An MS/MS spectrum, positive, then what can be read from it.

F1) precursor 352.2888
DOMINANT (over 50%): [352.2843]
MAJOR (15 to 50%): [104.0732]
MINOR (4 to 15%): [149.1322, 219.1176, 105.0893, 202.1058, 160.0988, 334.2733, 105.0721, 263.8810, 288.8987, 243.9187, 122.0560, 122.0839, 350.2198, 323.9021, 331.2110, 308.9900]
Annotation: Ion formula probably C21H38NO3+. A better scan would help confirm this. It comes off at 5.1 min.

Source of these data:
Source: Homo sapiens
Acquired on: maXis
Sample: method: C18 reverse phase, ESI positive, maXis; material: facial skin swab; clinical group: healthy; extract: ethanol-water 1:1
Project: Shiseido skin samples
